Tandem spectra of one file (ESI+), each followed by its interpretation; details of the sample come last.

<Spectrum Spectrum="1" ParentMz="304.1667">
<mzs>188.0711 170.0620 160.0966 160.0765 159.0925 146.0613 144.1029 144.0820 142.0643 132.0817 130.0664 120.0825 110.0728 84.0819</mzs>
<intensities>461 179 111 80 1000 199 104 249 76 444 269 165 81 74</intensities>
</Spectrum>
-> [M+H]+ of C16H21N3O3; a weak lead is tryptophylvaline, CC(C)C(NC(=O)C(N)Cc1c[nH]c2ccccc12)C(=O)O or something close to it. Likely class: Carboxylic acids and derivatives. RT = 3.2 min.
Assigned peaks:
- m/z 188.0711 C11H10NO2+
- m/z 170.0620 C11H8NO+
- m/z 160.0765 C10H10NO+
- m/z 159.0925 C10H11N2+
- m/z 146.0613 C9H8NO+
- m/z 144.1029 C7H14NO2+
- m/z 144.0820 C10H10N+
- m/z 132.0817 C9H10N+
- m/z 130.0664 C9H8N+
- m/z 120.0825 C8H10N+
- m/z 84.0819 C5H10N+
Possible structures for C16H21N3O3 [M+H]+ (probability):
- tryptophylvaline, CC(C)C(NC(=O)C(N)Cc1c[nH]c2ccccc12)C(=O)O (0.70)
- not listed (0.30)

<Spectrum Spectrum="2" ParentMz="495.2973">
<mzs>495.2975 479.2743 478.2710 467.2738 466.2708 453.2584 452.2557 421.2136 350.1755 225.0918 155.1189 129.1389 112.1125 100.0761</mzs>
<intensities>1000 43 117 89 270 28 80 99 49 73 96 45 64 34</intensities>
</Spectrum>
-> Likely formula C28H38N4O4 ([M+H]+, ion C28H39N4O4+). Likely class: Macrolactams. RT = 3.2 min.
Assigned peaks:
- m/z 495.2975 precursor
- m/z 478.2710 C28H36N3O4+ loss of NH3
- m/z 466.2708 C27H36N3O4+ loss of CH3N
- m/z 452.2557 C26H34N3O4+ loss of C2H5N
- m/z 421.2136 C25H29N2O4+ loss of C3H10N2
- m/z 350.1755 C22H24NO3+
- m/z 225.0918 C15H13O2+
- m/z 155.1189 C8H15N2O+
- m/z 129.1389 C7H17N2+
- m/z 112.1125 C7H14N+
- m/z 100.0761 C5H10NO+
Possible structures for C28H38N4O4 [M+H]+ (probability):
- O=C1CC2NCCCNCCCCN(CCCN1)C(=O)CCc1ccc(O)c(c1)Oc1ccc2cc1 (in silico) (0.17)
- not listed (0.83)

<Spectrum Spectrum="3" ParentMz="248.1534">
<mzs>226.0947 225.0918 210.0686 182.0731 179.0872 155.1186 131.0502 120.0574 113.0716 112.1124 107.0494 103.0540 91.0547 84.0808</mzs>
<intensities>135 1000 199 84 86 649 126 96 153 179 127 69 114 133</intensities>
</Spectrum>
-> Low-mass fragments fit 113.0716 C5H9N2O+, 112.1124 C7H14N+, 84.0808 C5H10N+. No confident formula. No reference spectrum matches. RT = 3.2 min

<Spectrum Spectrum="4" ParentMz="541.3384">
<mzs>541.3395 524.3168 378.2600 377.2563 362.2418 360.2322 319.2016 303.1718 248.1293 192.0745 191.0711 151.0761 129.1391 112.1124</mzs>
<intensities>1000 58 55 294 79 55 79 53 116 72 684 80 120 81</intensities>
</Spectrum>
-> Likely formula C30H44N4O5 ([M+H]+, ion C30H45N4O5+). RT = 3.3 min.
Assigned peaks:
- m/z 541.3395 precursor
- m/z 524.3168 C30H42N3O5+ loss of NH3
- m/z 377.2563 C20H33N4O3+
- m/z 319.2016 C18H27N2O3+
- m/z 303.1718 C17H23N2O3+
- m/z 248.1293 C14H18NO3+
- m/z 191.0711 C11H11O3+
- m/z 151.0761 C9H11O2+
- m/z 129.1391 C7H17N2+
- m/z 112.1124 C7H14N+

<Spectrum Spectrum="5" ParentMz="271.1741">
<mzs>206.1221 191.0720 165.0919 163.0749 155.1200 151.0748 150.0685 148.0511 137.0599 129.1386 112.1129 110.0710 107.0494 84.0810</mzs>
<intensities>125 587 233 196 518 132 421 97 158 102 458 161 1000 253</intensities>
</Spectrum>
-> Low-mass fragments fit 129.1386 C7H17N2+, 112.1129 C7H14N+, 84.0810 C5H10N+. Possible markers: 84.0810 (lysine or pipecolate immonium). No confident formula. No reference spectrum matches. RT = 3.3 min

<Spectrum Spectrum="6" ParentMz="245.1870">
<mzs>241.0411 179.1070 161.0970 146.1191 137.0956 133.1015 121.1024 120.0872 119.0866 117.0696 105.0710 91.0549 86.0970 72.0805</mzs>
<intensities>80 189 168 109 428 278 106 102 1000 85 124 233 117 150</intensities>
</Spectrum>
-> Likely formula C12H24N2O3 ([M+H]+, ion C12H25N2O3+). This scan alone may not settle the call. RT = 3.5 min.
Assigned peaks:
- m/z 146.1191 C7H16NO2+ loss of C5H9NO
- m/z 137.0956 C9H13O+
- m/z 133.1015 C10H13+
- m/z 121.1024 C9H13+
- m/z 119.0866 C9H11+
- m/z 117.0696 C9H9+
- m/z 105.0710 C8H9+
- m/z 91.0549 C7H7+
- m/z 86.0970 C5H12N+
- m/z 72.0805 C4H10N+

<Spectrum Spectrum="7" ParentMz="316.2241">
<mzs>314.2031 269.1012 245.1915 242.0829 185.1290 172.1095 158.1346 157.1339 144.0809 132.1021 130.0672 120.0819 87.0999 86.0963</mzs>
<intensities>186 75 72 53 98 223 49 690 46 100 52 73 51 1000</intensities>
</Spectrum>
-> Tentative composition C15H30N3O4+. This scan alone may not settle the call. RT = 3.5 min.
Assigned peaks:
- m/z 185.1290 C9H17N2O2+
- m/z 172.1095 C7H14N3O2+
- m/z 157.1339 C8H17N2O+
- m/z 144.0809 C10H10N+
- m/z 132.1021 C6H14NO2+
- m/z 120.0819 C8H10N+
- m/z 86.0963 C5H12N+

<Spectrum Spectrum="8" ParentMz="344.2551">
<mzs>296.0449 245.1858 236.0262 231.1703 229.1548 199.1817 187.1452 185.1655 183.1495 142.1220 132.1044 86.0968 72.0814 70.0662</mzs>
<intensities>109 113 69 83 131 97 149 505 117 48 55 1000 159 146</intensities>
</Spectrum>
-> [M+H]+ of C17H33N3O4; a weak lead is Val-Leu-Ile, CCC(C)C(NC(=O)C(CC(C)C)NC(=O)C(N)C(C)C)C(=O)O or something close to it. Likely class: Polypeptides. RT = 3.5 min.
Assigned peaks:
- m/z 245.1858 C12H25N2O3+ loss of C5H9NO
- m/z 231.1703 C11H23N2O3+
- m/z 229.1548 C11H21N2O3+
- m/z 199.1817 C11H23N2O+
- m/z 187.1452 C9H19N2O2+
- m/z 185.1655 C10H21N2O+
- m/z 183.1495 C10H19N2O+
- m/z 142.1220 C8H16NO+
- m/z 86.0968 C5H12N+
- m/z 72.0814 C4H10N+
- m/z 70.0662 C4H8N+
Possible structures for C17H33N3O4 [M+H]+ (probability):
- Val-Ile-Ile, CCC(C)C(NC(=O)C(NC(=O)C(N)C(C)C)C(C)CC)C(=O)O (0.06)
- Val-Ile-Leu, CCC(C)C(NC(=O)C(N)C(C)C)C(=O)NC(CC(C)C)C(=O)O (0.04)
- Val-Leu-Ile, CCC(C)C(NC(=O)C(CC(C)C)NC(=O)C(N)C(C)C)C(=O)O (0.03)
- not listed (0.87)

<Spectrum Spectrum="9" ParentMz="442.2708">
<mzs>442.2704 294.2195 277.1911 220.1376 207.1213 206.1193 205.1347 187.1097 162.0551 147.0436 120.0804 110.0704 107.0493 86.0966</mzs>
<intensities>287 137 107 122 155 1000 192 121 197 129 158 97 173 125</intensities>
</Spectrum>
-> Likely formula C25H35N3O4 ([M+H]+, ion C25H36N3O4+). Likely class: Phenols. RT = 3.5 min.
Assigned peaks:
- m/z 442.2704 precursor
- m/z 294.2195 C16H28N3O2+
- m/z 277.1911 C16H25N2O2+
- m/z 206.1193 C12H16NO2+
- m/z 205.1347 C12H17N2O+
- m/z 187.1097 C8H15N2O3+
- m/z 162.0551 C9H8NO2+
- m/z 147.0436 C9H7O2+
- m/z 120.0804 C8H10N+
- m/z 110.0704 C5H8N3+
- m/z 107.0493 C7H7O+
- m/z 86.0966 C5H12N+
Possible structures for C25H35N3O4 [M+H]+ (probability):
- NCCCCN(CCCNC(=O)CCc1ccc(O)cc1)C(=O)CCc1ccc(O)cc1 (in silico) (0.13)
- O=C(CCc1ccc(O)cc1)NCCCCNCCCNC(=O)CCc1ccc(O)cc1 (in silico) (0.05)
- not listed (0.82)

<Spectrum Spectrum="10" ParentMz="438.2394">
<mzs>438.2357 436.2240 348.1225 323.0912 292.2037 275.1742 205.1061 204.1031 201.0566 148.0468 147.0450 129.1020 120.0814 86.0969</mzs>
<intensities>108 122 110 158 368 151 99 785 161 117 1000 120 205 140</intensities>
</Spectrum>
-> Tentatively Dicoumaroyl Spermidine, O=C(C=Cc1ccc(O)cc1)NCCCCNCCCNC(=O)C=Cc1ccc(O)cc1 (C25H31N3O4, [M+H]+). RT = 3.7 min.
Assigned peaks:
- m/z 438.2357 precursor
- m/z 292.2037 C16H26N3O2+
- m/z 275.1742 C16H23N2O2+
- m/z 204.1031 C12H14NO2+
- m/z 201.0566 C12H9O3+
- m/z 147.0450 C9H7O2+
- m/z 129.1020 C6H13N2O+
- m/z 120.0814 C8H10N+
- m/z 86.0969 C5H12N+
Possible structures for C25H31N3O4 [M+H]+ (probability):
- Dicoumaroyl Spermidine, O=C(C=Cc1ccc(O)cc1)NCCCCNCCCNC(=O)C=Cc1ccc(O)cc1 (0.57)
- O=C1CC(c2ccc(O)cc2)NCCCN(C(=O)C=Cc2ccc(O)cc2)CCCCN1 (0.14)
- not listed (0.29)

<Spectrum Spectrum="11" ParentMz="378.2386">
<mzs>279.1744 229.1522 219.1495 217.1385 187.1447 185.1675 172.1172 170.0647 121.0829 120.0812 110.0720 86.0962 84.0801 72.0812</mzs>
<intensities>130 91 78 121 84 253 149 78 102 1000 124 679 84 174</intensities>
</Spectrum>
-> [M+H]+ of C20H31N3O4; a weak lead is Val-Ile-Phe, CCC(C)C(NC(=O)C(N)C(C)C)C(=O)NC(Cc1ccccc1)C(=O)O or something close to it. RT = 3.7 min.
Assigned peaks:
- m/z 219.1495 C13H19N2O+
- m/z 187.1447 C9H19N2O2+
- m/z 120.0812 C8H10N+
- m/z 110.0720 C5H8N3+
- m/z 86.0962 C5H12N+
- m/z 84.0801 C5H10N+
- m/z 72.0812 C4H10N+
Possible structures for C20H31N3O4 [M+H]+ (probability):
- Val-Leu-Phe, CC(C)CC(NC(=O)C(N)C(C)C)C(=O)NC(Cc1ccccc1)C(=O)O (0.19)
- Val-Ile-Phe, CCC(C)C(NC(=O)C(N)C(C)C)C(=O)NC(Cc1ccccc1)C(=O)O (0.08)
- not listed (0.73)

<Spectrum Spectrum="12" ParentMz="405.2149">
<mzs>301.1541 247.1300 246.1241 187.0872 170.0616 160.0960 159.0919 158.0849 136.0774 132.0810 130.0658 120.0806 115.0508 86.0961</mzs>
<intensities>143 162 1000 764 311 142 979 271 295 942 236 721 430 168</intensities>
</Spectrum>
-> [M+H]+ of C20H28N4O5; a weak lead is CCC(C)C(NC(=O)C(Cc1c[nH]c2ccccc12)NC(=O)C(N)CO)C(=O)O or something close to it. RT = 3.7 min.
Assigned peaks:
- m/z 246.1241 C13H16N3O2+
- m/z 187.0872 C11H11N2O+
- m/z 170.0616 C11H8NO+
- m/z 159.0919 C10H11N2+
- m/z 136.0774 C8H10NO+
- m/z 132.0810 C9H10N+
- m/z 130.0658 C9H8N+
- m/z 120.0806 C8H10N+
- m/z 115.0508 C4H7N2O2+
- m/z 86.0961 C5H12N+
Possible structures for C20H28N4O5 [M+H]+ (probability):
- CCC(C)C(NC(=O)C(Cc1c[nH]c2ccccc12)NC(=O)C(N)CO)C(=O)O (0.18)
- CC(C)CC(NC(=O)C(Cc1c[nH]c2ccccc12)NC(=O)C(N)CO)C(=O)O (0.10)
- not listed (0.72)

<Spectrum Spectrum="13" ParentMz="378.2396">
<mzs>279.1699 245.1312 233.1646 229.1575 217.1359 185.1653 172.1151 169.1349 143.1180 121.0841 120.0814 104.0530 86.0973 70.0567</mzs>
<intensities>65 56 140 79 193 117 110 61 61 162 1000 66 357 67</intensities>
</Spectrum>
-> [M+H]+ of C20H31N3O4; a weak lead is Phe-Leu-Val, CC(C)CC(NC(=O)C(N)Cc1ccccc1)C(=O)NC(C(=O)O)C(C)C or something close to it. RT = 3.8 min.
Assigned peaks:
- m/z 279.1699 C15H23N2O3+ loss of C5H9NO
- m/z 245.1312 C14H17N2O2+
- m/z 233.1646 C14H21N2O+
- m/z 217.1359 C13H17N2O+
- m/z 185.1653 C10H21N2O+
- m/z 169.1349 C9H17N2O+
- m/z 143.1180 C7H15N2O+
- m/z 120.0814 C8H10N+
- m/z 86.0973 C5H12N+

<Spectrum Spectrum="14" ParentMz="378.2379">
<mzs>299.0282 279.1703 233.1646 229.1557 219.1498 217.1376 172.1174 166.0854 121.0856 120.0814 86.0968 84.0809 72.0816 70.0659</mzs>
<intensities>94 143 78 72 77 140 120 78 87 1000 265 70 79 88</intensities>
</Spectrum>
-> Likely formula C20H31N3O4 ([M+H]+, ion C20H32N3O4+). RT = 3.8 min.
Assigned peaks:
- m/z 279.1703 C15H23N2O3+ loss of C5H9NO
- m/z 233.1646 C14H21N2O+
- m/z 229.1557 C11H21N2O3+
- m/z 219.1498 C13H19N2O+
- m/z 120.0814 C8H10N+
- m/z 86.0968 C5H12N+
- m/z 84.0809 C5H10N+
- m/z 72.0816 C4H10N+
- m/z 70.0659 C4H8N+
Possible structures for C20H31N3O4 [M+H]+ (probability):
- Phe-Val-Ile, CCC(C)C(NC(=O)C(NC(=O)C(N)Cc1ccccc1)C(C)C)C(=O)O (0.05)
- Phe-Leu-Val, CC(C)CC(NC(=O)C(N)Cc1ccccc1)C(=O)NC(C(=O)O)C(C)C (0.05)
- Phe-Ile-Val, CCC(C)C(NC(=O)C(N)Cc1ccccc1)C(=O)NC(C(=O)O)C(C)C (0.04)
- not listed (0.86)

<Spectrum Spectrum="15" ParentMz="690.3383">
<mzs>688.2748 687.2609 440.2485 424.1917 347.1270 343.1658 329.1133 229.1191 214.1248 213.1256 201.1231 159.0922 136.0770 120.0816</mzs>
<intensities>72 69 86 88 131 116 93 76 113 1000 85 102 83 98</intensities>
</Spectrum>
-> Low-mass fragments fit 136.0770 C8H10NO+, 120.0816 C8H10N+. No confident formula. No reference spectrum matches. RT = 3.9 min

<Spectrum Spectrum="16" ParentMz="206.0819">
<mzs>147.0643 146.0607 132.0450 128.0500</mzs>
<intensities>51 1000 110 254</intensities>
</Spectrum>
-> Likely formula C11H11NO3 ([M+H]+, ion C11H12NO3+). RT = 3.9 min.
Assigned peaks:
- m/z 146.0607 C9H8NO+ loss of C2H4O2
- m/z 132.0450 C8H6NO+ loss of C3H6O2
- m/z 128.0500 C9H6N+ loss of C2H6O3

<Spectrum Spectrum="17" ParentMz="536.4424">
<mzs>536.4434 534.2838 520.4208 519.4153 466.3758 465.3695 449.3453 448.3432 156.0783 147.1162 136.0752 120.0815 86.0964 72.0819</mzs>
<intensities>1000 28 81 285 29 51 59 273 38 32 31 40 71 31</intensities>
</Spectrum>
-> Likely formula C31H57N3O4 ([M+H]+, ion C31H58N3O4+). RT = 3.9 min.
Assigned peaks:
- m/z 536.4434 precursor
- m/z 519.4153 C31H55N2O4+ loss of NH3
- m/z 465.3695 C27H49N2O4+ loss of C4H9N
- m/z 448.3432 C27H46NO4+ loss of C4H12N2
- m/z 156.0783 C6H10N3O2+
- m/z 147.1162 C11H15+
- m/z 136.0752 C8H10NO+
- m/z 120.0815 C8H10N+
- m/z 86.0964 C5H12N+
- m/z 72.0819 C4H10N+
Possible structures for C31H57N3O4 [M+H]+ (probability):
- CC(CCC(=O)NCCCNCCCCN)C1CCC2C3C(O)C(O)C4CC(O)CCC4(C)C3CCC12C (in silico) (0.13)
- Spermidine-CA, CC(CCC(=O)NCCCNCCCCN)C1CCC2C3C(O)CC4CC(O)CCC4(C)C3CC(O)C12C (in silico) (0.03)
- not listed (0.84)

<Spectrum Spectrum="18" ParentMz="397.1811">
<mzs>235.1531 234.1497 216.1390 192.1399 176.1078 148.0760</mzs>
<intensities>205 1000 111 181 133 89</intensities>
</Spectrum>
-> Tentative composition C19H29N2O5S+. RT = 4.0 min.
Assigned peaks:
- m/z 234.1497 C14H20NO2+
- m/z 216.1390 C14H18NO+
- m/z 192.1399 C12H18NO+
- m/z 176.1078 C11H14NO+
- m/z 148.0760 C9H10NO+

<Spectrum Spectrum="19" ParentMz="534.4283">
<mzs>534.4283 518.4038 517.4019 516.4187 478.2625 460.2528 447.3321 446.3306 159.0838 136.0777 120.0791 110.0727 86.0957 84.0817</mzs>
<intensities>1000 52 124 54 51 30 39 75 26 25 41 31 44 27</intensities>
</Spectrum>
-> Tentative composition C31H56N3O4+. RT = 4.1 min.
Assigned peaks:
- m/z 534.4283 precursor
- m/z 517.4019 C31H53N2O4+ loss of NH3
- m/z 516.4187 C31H54N3O3+ loss of H2O
- m/z 446.3306 C27H44NO4+ loss of C4H12N2
- m/z 86.0957 C5H12N+
- m/z 84.0817 C5H10N+

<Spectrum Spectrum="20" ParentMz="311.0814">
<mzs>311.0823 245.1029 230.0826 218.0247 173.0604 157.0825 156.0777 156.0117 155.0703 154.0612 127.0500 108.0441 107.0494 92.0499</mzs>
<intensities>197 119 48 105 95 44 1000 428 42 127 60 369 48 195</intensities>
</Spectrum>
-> Likely Sulfadimethoxine, COc1cc(NS(=O)(=O)c2ccc(N)cc2)nc(OC)n1 (C12H14N4O4S, [M+H]+). Likely class: Benzene and substituted derivatives. RT = 4.2 min.
Assigned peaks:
- m/z 311.0823 precursor
- m/z 245.1029 C12H13N4O2+ loss of H2O2S
- m/z 218.0247 C6H8N3O4S+ (*S(=O)(=O)Nc1cc(OC)nc(OC)n1)
- m/z 156.0777 C6H10N3O2+ (*Nc1cc(OC)nc(OC)n1)
- m/z 156.0117 C6H6NO2S+ (*S(=O)(=O)c1ccc(N)cc1)
- m/z 155.0703 C8H11O3+
- m/z 154.0612 C6H8N3O2+ (*Nc1cc(OC)nc(OC)n1)
- m/z 127.0500 C5H7N2O2+
- m/z 108.0441 C6H6NO+
- m/z 107.0494 C7H7O+
- m/z 92.0499 C6H6N+ (*c1ccc(N)cc1)
Possible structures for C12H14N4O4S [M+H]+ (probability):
- Sulfadimethoxine, COc1cc(NS(=O)(=O)c2ccc(N)cc2)nc(OC)n1 (0.79)
- sulphamoprine, COc1cc(OC)nc(NS(=O)(=O)c2ccc(N)cc2)n1 (0.09)
- Sulfadoxine, COc1ncnc(NS(=O)(=O)c2ccc(N)cc2)c1OC (0.05)
- not listed (0.07)

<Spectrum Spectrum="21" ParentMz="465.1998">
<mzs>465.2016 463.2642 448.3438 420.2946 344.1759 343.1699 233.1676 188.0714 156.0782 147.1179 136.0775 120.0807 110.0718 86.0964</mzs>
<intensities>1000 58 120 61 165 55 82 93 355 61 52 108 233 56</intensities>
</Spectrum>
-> Likely formula C24H30N2O6 ([M+Na]+, ion C24H30N2NaO6+). Likely class: Cinnamic acids and derivatives. This ion alone may not settle the call. RT = 4.2 min.
Assigned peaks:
- m/z 465.2016 precursor
- m/z 343.1699 C22H24NaO2+
- m/z 188.0714 C11H10NO2+
- m/z 156.0782 C9H11NNa+
- m/z 147.1179 C11H15+
- m/z 136.0775 C8H10NO+
- m/z 120.0807 C8H10N+
- m/z 86.0964 C5H12N+

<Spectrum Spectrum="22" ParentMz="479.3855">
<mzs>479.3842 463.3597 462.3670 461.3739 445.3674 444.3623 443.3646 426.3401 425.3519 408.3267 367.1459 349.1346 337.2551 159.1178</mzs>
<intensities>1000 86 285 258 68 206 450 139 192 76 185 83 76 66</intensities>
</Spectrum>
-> Tentative composition C28H51N2O4+. This scan alone may not settle the call. RT = 4.3 min

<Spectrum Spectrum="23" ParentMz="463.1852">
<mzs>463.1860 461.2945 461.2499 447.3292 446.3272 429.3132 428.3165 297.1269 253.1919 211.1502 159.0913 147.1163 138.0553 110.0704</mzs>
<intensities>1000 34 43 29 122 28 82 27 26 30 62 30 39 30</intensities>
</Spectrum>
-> The ion is C24H28N2NaO6+. This ion alone may not settle the call. RT = 4.4 min

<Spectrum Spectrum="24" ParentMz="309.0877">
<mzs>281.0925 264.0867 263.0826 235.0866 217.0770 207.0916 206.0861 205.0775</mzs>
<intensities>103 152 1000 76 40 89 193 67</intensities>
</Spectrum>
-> Likely Flazin, O=C(O)c1cc2c([nH]c3ccccc32)c(-c2ccc(CO)o2)n1 (C17H12N2O4, [M+H]+). RT = 4.4 min.
Assigned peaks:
- m/z 281.0925 C16H13N2O3+ loss of CO
- m/z 263.0826 C16H11N2O2+ loss of CH2O2
- m/z 235.0866 C15H11N2O+ loss of C2H2O3
- m/z 217.0770 C15H9N2+ loss of C2H4O4
- m/z 205.0775 C14H9N2+
Possible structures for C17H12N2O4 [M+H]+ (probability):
- Flazin, O=C(O)c1cc2c([nH]c3ccccc32)c(-c2ccc(CO)o2)n1 (0.81)
- not listed (0.19)

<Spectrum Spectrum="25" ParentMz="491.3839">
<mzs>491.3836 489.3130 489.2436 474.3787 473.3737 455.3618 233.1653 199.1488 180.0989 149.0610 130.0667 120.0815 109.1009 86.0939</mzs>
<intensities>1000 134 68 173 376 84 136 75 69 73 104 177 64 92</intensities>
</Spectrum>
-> Tentative composition C29H51N2O4+. This scan alone may not settle the call. RT = 4.5 min.
Assigned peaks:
- m/z 491.3836 precursor
- m/z 473.3737 C29H49N2O3+ loss of H2O
- m/z 455.3618 C29H47N2O2+ loss of 2 H2O
- m/z 233.1653 C14H21N2O+
- m/z 199.1488 C15H19+
- m/z 149.0610 C9H9O2+
- m/z 130.0667 C9H8N+
- m/z 120.0815 C8H10N+
- m/z 109.1009 C8H13+

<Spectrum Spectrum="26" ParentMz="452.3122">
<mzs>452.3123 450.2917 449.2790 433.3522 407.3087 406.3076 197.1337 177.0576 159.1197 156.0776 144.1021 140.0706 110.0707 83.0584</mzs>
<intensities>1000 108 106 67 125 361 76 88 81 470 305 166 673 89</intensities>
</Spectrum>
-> Likely formula C24H41N3O5 ([M+H]+, ion C24H42N3O5+). This scan alone may not settle the call. RT = 4.6 min.
Assigned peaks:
- m/z 452.3123 precursor
- m/z 406.3076 C23H40N3O3+ loss of CH2O2
- m/z 197.1337 C15H17+
- m/z 156.0776 C6H10N3O2+
- m/z 144.1021 C7H14NO2+
- m/z 140.0706 C7H10NO2+
- m/z 110.0707 C5H8N3+
Possible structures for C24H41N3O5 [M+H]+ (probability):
- O=C(O)CCCCCCCCCCCCCCCCC(=O)NC(Cc1cnc[nH]1)C(=O)O (in silico) (0.09)
- O=C(CCCCCCCC1OC1CCCCCCCCO)NC(Cc1cnc[nH]1)C(=O)O (in silico) (0.05)
- not listed (0.86)

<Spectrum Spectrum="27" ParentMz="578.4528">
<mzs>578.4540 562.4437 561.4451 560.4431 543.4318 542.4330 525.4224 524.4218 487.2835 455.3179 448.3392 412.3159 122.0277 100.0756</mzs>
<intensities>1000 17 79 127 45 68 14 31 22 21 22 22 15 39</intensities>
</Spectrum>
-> [M+H]+ of C33H59N3O5; a weak lead is N-acetyl-spermidine-CA, CC(=O)NCCCCNCCCNC(=O)CCC(C)C1CCC2C3C(O)CC4CC(O)CCC4(C)C3CC(O)C12C or something close to it. Likely class: Steroids and steroid derivatives. RT = 4.7 min.
Assigned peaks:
- m/z 578.4540 precursor
- m/z 560.4431 C33H58N3O4+ loss of H2O
- m/z 542.4330 C33H56N3O3+ loss of 2 H2O
- m/z 524.4218 C33H54N3O2+ loss of 3 H2O
- m/z 412.3159 C22H42N3O4+
- m/z 100.0756 C5H10NO+
Possible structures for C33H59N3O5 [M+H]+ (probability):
- CC(=O)NCCCCNCCCNC(=O)CCC(C)C1CCC2C3C(O)C(O)C4CC(O)CCC4(C)C3CCC12C (0.25)
- N-acetyl-spermidine-CA, CC(=O)NCCCCNCCCNC(=O)CCC(C)C1CCC2C3C(O)CC4CC(O)CCC4(C)C3CC(O)C12C (0.17)
- CC(=O)NCCCNCCCCNC(=O)CCC(C)C1CCC2C3C(O)CC4CC(O)CCC4(C)C3CC(O)C12C (in silico) (0.11)
- not listed (0.47)

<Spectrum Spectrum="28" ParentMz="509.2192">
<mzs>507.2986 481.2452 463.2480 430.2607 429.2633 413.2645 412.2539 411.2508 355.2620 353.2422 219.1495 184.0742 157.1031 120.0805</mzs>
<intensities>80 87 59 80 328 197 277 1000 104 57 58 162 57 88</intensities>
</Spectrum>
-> Tentative composition C24H38NaO8S+. This scan alone may not settle the call. RT = 4.9 min.
Assigned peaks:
- m/z 429.2633 C24H38NaO5+ loss of SO3
- m/z 413.2645 C24H38NaO4+ loss of O4S
- m/z 411.2508 C24H36NaO4+ loss of H2O4S
- m/z 355.2620 C22H36NaO2+

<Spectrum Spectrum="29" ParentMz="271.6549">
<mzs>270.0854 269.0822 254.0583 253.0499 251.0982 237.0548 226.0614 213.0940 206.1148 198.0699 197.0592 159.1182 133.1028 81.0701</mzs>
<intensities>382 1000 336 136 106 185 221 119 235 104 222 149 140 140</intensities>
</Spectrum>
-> No confident formula. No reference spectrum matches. RT = 5.1 min

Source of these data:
Source: Mus musculus
Instrument: maXis
Study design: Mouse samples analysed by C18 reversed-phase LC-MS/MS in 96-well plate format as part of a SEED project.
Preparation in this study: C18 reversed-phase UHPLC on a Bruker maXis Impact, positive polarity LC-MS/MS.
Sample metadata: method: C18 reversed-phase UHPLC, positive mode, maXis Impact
Dataset: SEED - select analysis files
